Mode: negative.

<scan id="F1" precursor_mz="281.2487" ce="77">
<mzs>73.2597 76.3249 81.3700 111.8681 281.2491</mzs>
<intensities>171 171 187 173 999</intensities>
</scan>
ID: The ion is C18H33O2-. This scan alone may not settle the call. Eluted at 1076 s.

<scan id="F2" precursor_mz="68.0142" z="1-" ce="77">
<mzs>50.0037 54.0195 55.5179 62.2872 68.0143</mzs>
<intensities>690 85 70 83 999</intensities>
<ion>"C3N-" "" "" "" "C3H2NO- (precursor)"</ion>
</scan>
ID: C3H2NO-; most likely C3H3NO as [M-H]-. No structure assigned. This scan alone may not settle the call. Eluted at 1076 s.

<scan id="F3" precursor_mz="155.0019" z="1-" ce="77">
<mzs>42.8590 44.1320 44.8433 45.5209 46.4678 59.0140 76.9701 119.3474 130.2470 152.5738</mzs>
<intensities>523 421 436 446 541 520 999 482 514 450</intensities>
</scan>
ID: Best ion formula, uncertain: C3H7O5S-. Eluted at 1076 s.

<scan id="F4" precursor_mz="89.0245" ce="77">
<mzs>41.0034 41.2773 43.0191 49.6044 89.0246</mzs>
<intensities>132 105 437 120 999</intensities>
<ion>"C2HO-" "" "C2H3O-" "" "C3H5O3- (precursor)"</ion>
</scan>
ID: The ion is C3H5O3-. Eluted at 1076 s.

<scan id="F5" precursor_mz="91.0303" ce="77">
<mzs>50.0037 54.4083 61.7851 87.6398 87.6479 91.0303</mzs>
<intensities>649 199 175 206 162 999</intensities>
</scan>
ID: The ion is C5H3N2-. This scan alone may not settle the call. Eluted at 1076 s.

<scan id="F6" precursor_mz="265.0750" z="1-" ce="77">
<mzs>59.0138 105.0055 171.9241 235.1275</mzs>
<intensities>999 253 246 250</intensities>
<ion>"C2H3O2-" "" "" ""</ion>
</scan>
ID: C10H17O6S-; most likely C10H18O6S as [M-H]-. No structure assigned. This scan alone may not settle the call. Eluted at 1077 s.

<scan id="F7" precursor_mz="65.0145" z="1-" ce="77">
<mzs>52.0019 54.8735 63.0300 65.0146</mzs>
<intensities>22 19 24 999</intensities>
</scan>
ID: The ion is C3HN2-. This scan alone may not settle the call. Eluted at 1077 s.

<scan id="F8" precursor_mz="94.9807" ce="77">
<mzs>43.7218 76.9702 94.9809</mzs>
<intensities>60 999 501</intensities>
<ion>"" "CHO2S-" "CH3O3S- (precursor)"</ion>
</scan>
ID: The ion is CH3O3S-. This scan alone may not settle the call. Eluted at 1078 s.
Structure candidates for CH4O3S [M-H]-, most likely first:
Methanesulfonic acid, CS(=O)(=O)O 0.26
C=S(=O)(O)O 0.06
hydroxymethanesulfinic acid, O=S(O)CO 0.03
something else 0.65

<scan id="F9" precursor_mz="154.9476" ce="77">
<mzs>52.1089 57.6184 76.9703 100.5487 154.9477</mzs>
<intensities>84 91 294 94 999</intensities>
<ion>"" "" "CHO2S-" "" "C2H3O4S2- (precursor)"</ion>
</scan>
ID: Best ion formula, uncertain: C2H3O4S2-. This scan alone may not settle the call. The spectrum may be mixed. Eluted at 1078 s.

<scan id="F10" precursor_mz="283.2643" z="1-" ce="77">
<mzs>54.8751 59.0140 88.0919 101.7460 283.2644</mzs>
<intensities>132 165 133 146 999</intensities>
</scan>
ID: The ion is C18H35O2-. This scan alone may not settle the call. Eluted at 1078 s.

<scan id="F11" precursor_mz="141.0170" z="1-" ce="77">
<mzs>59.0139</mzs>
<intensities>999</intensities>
<ion>"C2H3O2-"</ion>
</scan>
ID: Best ion formula, uncertain: C4H6NaO4-. Another ion of the same compound would help confirm this. Eluted at 1079 s.

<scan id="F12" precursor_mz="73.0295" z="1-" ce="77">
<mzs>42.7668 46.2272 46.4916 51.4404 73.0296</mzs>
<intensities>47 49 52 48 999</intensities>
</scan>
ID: Best ion formula, uncertain: C3H5O2-. This scan alone may not settle the call. Eluted at 1079 s.

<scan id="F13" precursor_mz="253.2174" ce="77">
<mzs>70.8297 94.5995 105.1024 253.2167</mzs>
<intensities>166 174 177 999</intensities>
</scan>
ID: The ion is C16H29O2-. This scan alone may not settle the call. Eluted at 1079 s.

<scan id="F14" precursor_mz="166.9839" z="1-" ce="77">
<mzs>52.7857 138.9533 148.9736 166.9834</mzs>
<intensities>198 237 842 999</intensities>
<ion>"" "C2H3O3S2-" "C4H5O2S2-" "C4H7O3S2- (precursor)"</ion>
</scan>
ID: Best ion formula, uncertain: C4H7O3S2-. This scan alone may not settle the call. Eluted at 1082 s.

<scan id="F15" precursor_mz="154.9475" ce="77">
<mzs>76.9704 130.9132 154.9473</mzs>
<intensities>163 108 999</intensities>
<ion>"CHO2S-" "" "C2H3O4S2- (precursor)"</ion>
</scan>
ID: Best ion formula, uncertain: C2H3O4S2-. This scan alone may not settle the call. The spectrum may be mixed. Eluted at 1082 s.

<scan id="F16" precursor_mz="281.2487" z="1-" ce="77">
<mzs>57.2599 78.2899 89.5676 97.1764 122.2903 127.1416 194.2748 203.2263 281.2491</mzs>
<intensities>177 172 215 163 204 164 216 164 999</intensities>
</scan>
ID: The ion is C18H33O2-. This scan alone may not settle the call. Some main peaks are unassigned, so the spectrum may be mixed. Eluted at 1082 s.

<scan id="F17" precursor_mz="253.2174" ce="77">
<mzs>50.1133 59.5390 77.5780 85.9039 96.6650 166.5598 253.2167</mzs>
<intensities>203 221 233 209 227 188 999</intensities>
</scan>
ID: The ion is C16H29O2-. This scan alone may not settle the call. Some main peaks are unassigned, so the spectrum may be mixed. Eluted at 1083 s.

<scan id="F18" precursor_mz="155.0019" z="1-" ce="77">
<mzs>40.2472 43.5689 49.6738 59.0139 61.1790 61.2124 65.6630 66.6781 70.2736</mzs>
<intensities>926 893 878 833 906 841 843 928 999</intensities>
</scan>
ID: Best ion formula, uncertain: C3H7O5S-. This scan alone may not settle the call. Eluted at 1083 s.

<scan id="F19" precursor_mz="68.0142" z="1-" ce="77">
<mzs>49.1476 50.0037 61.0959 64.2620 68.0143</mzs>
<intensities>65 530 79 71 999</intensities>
<ion>"" "C3N-" "" "" "C3H2NO- (precursor)"</ion>
</scan>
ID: C3H2NO-; most likely C3H3NO as [M-H]-. No structure assigned. This scan alone may not settle the call. Eluted at 1083 s.

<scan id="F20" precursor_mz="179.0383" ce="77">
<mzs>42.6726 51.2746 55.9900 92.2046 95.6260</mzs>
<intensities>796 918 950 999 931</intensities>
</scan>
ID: Best ion formula, uncertain: C6H11O4S-. This scan alone may not settle the call. Some main peaks are unassigned, so the spectrum may be mixed. Eluted at 1083 s.

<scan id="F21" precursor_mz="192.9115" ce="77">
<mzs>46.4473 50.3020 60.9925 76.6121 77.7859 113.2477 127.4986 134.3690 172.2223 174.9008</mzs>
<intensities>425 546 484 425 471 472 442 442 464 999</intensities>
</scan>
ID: Likely inorganic or metal-containing ion. This scan alone may not settle the call. Eluted at 1084 s.

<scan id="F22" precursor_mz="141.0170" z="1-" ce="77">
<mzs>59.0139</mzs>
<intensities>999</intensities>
<ion>"C2H3O2-"</ion>
</scan>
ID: Best ion formula, uncertain: C4H6NaO4-. Another ion of the same compound would help confirm this. Eluted at 1085 s.

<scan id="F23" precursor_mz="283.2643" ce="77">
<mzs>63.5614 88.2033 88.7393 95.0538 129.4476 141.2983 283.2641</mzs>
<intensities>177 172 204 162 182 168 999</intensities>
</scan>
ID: The ion is C18H35O2-. This scan alone may not settle the call. Some main peaks are unassigned, so the spectrum may be mixed. Eluted at 1086 s.

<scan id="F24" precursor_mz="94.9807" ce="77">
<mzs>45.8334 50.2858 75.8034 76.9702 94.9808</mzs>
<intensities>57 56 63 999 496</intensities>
<ion>"" "" "" "CHO2S-" "CH3O3S- (precursor)"</ion>
</scan>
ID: The ion is CH3O3S-. This scan alone may not settle the call. Eluted at 1086 s.
Structure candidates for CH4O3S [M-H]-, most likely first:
Methanesulfonic acid, CS(=O)(=O)O 0.26
C=S(=O)(O)O 0.04
something else 0.70

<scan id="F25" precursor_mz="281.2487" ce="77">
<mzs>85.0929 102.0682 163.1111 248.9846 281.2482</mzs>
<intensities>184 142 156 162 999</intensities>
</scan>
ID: Best ion formula, uncertain: C18H33O2-. Eluted at 1086 s.

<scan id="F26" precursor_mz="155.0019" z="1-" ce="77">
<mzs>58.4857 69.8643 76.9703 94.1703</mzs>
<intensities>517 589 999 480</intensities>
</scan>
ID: The ion is C3H7O5S-. This scan alone may not settle the call. Eluted at 1086 s.

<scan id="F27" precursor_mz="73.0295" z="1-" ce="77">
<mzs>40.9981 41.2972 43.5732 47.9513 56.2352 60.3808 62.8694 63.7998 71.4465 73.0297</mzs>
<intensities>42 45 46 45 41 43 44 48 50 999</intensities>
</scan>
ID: The ion is C3H5O2-. This scan alone may not settle the call. Eluted at 1086 s.

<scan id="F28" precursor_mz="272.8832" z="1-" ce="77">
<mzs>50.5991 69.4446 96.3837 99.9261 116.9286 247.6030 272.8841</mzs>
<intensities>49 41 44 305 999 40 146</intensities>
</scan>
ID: Likely inorganic or metal-containing ion. This scan alone may not settle the call. Eluted at 1087 s.

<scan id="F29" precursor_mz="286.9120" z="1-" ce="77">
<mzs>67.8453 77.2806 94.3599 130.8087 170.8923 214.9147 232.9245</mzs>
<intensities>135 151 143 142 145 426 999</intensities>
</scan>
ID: Likely inorganic or metal-containing ion. This scan alone may not settle the call. Eluted at 1087 s.

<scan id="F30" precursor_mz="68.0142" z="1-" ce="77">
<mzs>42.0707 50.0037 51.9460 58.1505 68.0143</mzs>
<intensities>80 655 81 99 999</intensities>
<ion>"" "C3N-" "" "" "C3H2NO- (precursor)"</ion>
</scan>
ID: C3H2NO-; most likely C3H3NO as [M-H]-. No structure assigned. Eluted at 1087 s.
Structure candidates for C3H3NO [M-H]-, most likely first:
2-aminocycloprop-2-en-1-one, Nc1cc1=O 0.07
Propiolamide, C#CC(N)=O 0.06
2-hydroxyprop-2-enenitrile, C=C(O)C#N 0.04
something else 0.83

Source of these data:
Species: Escherichia coli
Acquired on: Thermo Orbitrap Exploris 240
Dose: 4x MIC
Strain: clinical isolate
Material: bacterial cell pellet
Time: 0 h
Study: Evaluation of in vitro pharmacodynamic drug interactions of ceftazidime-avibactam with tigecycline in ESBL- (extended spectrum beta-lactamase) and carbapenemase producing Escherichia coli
